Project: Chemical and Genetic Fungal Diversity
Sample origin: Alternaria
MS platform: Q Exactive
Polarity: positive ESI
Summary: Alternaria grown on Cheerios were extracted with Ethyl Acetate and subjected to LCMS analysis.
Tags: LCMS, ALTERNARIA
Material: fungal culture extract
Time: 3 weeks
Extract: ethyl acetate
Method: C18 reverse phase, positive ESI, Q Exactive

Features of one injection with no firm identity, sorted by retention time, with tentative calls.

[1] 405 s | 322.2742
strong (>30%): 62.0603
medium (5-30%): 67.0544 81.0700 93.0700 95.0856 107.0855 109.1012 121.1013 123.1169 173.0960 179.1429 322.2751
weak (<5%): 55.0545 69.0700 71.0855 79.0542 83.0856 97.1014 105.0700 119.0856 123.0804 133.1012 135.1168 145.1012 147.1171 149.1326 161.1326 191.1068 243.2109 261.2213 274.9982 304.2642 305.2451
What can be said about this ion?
A weak lead: NAE 18:3, C20H35NO2, [M+H]+. Confidence 0.96.

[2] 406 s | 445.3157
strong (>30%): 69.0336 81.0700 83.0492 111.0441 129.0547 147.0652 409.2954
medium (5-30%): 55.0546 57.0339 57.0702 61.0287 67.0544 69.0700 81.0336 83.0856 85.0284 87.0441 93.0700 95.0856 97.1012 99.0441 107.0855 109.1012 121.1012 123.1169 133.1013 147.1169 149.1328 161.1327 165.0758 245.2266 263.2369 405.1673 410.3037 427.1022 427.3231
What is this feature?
A weak lead: FA 18:2 ester of mannitol, C24H44O7, [M+H]+. Confidence 0.51.

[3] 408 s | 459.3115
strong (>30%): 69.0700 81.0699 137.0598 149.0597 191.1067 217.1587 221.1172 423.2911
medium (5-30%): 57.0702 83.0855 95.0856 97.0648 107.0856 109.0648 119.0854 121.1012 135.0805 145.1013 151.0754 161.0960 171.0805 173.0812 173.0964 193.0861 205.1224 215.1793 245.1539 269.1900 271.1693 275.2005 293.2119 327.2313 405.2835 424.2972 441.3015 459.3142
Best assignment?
Tentative composition C28H43O5+. Confidence 0.57.

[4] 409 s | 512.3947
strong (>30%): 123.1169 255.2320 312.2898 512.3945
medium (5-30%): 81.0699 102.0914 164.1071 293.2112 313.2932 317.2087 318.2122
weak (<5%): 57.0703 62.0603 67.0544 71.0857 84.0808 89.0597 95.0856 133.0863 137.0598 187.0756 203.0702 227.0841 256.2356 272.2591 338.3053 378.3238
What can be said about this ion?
Ion C29H54NO6+, likely [M+H]+ of C29H53NO6; structure open. Confidence 0.74.
Chance of each structure for C29H53NO6 [M+H]+: 17% CCCCCCCCCCCCCC(=O)OCCN1C(C)(C)CC(OC(=O)CCC(=O)O)CC1(C)C (in silico); 83% something else

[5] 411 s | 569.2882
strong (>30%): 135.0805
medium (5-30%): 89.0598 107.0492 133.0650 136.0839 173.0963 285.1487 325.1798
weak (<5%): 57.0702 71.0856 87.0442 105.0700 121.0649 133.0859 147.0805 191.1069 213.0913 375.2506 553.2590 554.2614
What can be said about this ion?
Tentatively CC(C)(c1ccc(O)cc1)c1ccc(OCC(O)COc2ccc(C(C)(C)c3ccc(OCC4CO4)cc3)cc2)cc1 or a related isomer (C36H40O6, [M+H]+). Likely class: Benzene and substituted derivatives. Confidence 0.51.
Chance of each structure for C36H40O6 [M+H]+: 30% CC1(C)c2ccc(cc2)OCC(O)COc2ccc(cc2)C(C)(C)c2ccc(cc2)OCC(O)COc2ccc1cc2; 25% CC(C)(c1ccc(O)cc1)c1ccc(OCC(O)COc2ccc(C(C)(C)c3ccc(OCC4CO4)cc3)cc2)cc1; 45% something else

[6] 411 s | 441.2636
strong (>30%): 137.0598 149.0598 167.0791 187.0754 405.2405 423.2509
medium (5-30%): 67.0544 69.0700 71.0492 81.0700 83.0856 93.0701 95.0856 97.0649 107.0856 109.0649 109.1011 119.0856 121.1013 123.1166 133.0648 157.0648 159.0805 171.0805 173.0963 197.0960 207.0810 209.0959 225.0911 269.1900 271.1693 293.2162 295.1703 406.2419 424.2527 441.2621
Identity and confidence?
Composition C27H37O5+; not identified further. This scan alone may not settle the call. Confidence 0.97.

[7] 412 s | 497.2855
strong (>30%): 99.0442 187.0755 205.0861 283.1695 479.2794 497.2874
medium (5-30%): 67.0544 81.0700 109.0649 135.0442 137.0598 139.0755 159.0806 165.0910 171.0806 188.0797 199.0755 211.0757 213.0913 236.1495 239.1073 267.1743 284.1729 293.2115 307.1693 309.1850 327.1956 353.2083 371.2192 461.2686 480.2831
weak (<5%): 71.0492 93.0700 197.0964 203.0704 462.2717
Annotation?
Tentative composition C28H42NaO6+. This scan alone may not settle the call. Confidence 0.64.

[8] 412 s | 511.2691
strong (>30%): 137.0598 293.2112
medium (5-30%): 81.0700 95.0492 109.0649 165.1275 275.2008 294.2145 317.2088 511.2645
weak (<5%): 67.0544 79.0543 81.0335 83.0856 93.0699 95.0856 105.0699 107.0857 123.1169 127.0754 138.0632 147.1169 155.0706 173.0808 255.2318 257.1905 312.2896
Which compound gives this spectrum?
Tentative composition C30H39O7+. This ion alone may not settle the call. Confidence 0.61.

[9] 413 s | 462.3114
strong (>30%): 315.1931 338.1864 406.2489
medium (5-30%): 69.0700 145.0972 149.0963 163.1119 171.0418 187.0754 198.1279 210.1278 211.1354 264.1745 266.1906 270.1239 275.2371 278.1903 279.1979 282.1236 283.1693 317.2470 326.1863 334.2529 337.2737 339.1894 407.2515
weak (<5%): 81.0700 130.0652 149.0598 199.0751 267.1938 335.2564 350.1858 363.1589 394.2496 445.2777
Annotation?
[M+H]+ of C29H39N3O2, probably echinulin, C=CC(C)(C)c1[nH]c2c(CC=C(C)C)cc(CC=C(C)C)cc2c1CC1N=C(O)C(C)N=C1O. Likely class: Carboxylic acids and derivatives. Confidence 0.80.
Chance of each structure for C29H39N3O2 [M+H]+: 80% echinulin, C=CC(C)(C)c1[nH]c2c(CC=C(C)C)cc(CC=C(C)C)cc2c1CC1N=C(O)C(C)N=C1O; 4% C=CC(C)(C)c1[nH]c2cc(CC=C(C)C)c(CC=C(C)C)cc2c1CC1NC(=O)C(C)NC1=O; 16% something else

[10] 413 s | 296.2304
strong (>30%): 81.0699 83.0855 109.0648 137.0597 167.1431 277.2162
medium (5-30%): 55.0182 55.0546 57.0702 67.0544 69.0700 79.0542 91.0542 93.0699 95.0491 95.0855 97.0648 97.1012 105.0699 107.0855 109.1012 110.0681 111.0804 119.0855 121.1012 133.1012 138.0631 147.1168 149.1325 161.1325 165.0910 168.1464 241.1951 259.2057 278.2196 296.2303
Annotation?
Ion C18H31O3+, likely [M+H]+ of C18H30O3; structure open. Likely class: Fatty Acyls. What was isolated is the M+1 isotope of that ion. Confidence 0.88.

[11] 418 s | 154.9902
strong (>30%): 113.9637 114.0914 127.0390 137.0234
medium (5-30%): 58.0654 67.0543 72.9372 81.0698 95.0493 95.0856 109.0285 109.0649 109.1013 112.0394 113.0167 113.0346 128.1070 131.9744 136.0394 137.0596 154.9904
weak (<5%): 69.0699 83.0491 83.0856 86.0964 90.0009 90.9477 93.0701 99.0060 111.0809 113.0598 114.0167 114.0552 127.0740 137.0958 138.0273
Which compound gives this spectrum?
Probably not a sample metabolite as such: iron adduct ion, FeC4H7N2O+. This scan alone may not settle the call. Confidence 0.91.

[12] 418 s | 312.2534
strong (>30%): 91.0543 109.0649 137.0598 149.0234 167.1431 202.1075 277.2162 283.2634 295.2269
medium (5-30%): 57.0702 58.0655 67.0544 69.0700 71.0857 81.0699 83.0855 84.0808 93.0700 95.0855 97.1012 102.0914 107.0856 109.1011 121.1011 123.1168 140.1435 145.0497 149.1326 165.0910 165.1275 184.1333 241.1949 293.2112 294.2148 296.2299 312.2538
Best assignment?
Ion C18H34NO3+, likely [M+NH4]+ of C18H30O3; structure open. Confidence 0.88.

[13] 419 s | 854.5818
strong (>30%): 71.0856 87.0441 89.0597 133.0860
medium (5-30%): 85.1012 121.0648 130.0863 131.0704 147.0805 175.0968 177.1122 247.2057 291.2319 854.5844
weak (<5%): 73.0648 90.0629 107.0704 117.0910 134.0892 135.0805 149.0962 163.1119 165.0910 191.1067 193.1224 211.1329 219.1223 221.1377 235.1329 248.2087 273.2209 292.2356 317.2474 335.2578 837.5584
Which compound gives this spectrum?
Tentatively CCCCCCCCCc1ccc(OCCOCCOCCOCCOCCOCCOCCOCCOCCOCCOCCOCCOCCOCCO)cc1 or a related isomer (C43H80O15, [M+NH4]+). Likely class: Phenol ethers. Confidence 0.52.
Chance of each structure for C43H80O15 [M+NH4]+: 33% CCCCCCCCCc1ccc(OCCOCCOCCOCCOCCOCCOCCOCCOCCOCCOCCOCCOCCOCCO)cc1; 6% CCC(C)CCC(CC)c1ccc(OCCOCCOCCOCCOCCOCCOCCOCCOCCOCCOCCOCCOCCOCCO)cc1; 4% CCCCCCC(C)(C)c1ccc(OCCOCCOCCOCCOCCOCCOCCOCCOCCOCCOCCOCCOCCOCCO)cc1; 57% something else

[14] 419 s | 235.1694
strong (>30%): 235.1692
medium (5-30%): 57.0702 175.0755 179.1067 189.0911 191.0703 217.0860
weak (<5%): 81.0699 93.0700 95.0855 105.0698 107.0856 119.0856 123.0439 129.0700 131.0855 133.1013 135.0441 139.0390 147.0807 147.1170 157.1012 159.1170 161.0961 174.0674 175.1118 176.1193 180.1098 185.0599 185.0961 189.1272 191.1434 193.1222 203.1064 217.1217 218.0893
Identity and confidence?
Ion C15H23O2+, likely [M+H]+ of C15H22O2; structure open.

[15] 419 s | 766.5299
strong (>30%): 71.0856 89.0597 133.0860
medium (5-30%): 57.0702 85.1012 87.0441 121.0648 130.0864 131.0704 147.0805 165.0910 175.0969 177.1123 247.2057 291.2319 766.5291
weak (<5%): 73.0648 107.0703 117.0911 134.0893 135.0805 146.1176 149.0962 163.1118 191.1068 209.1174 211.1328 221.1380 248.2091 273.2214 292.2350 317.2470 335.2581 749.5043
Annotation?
Tentatively CCCCCCCCCc1ccc(OCCOCCOCCOCCOCCOCCOCCOCCOCCOCCOCCOCCO)cc1 or a related isomer (C39H72O13, [M+NH4]+). Confidence 0.52.
Chance of each structure for C39H72O13 [M+NH4]+: 33% CCCCCCCCCc1ccc(OCCOCCOCCOCCOCCOCCOCCOCCOCCOCCOCCOCCO)cc1; 4% CCCCCCC(C)(C)c1ccc(OCCOCCOCCOCCOCCOCCOCCOCCOCCOCCOCCOCCO)cc1; 63% something else

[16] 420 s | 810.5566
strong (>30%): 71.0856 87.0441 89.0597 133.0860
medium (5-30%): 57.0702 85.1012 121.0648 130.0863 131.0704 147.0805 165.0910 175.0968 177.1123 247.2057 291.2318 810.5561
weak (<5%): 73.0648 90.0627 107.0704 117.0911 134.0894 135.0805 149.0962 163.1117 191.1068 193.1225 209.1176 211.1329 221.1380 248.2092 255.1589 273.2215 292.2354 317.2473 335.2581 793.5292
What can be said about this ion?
Tentatively CCCCCCCCCc1ccc(OCCOCCOCCOCCOCCOCCOCCOCCOCCOCCOCCOCCOCCO)cc1 or a related isomer (C41H76O14, [M+NH4]+). Confidence 0.52.
Chance of each structure for C41H76O14 [M+NH4]+: 23% CCCCCCCCCc1ccc(OCCOCCOCCOCCOCCOCCOCCOCCOCCOCCOCCOCCOCCO)cc1; 5% CCCCCCC(C)(C)c1ccc(OCCOCCOCCOCCOCCOCCOCCOCCOCCOCCOCCOCCOCCO)cc1; 5% CCC(C)CCC(CC)c1ccc(OCCOCCOCCOCCOCCOCCOCCOCCOCCOCCOCCOCCOCCO)cc1; 3% CCCCCC(C)(CC)c1ccc(OCCOCCOCCOCCOCCOCCOCCOCCOCCOCCOCCOCCOCCO)cc1; 64% something else
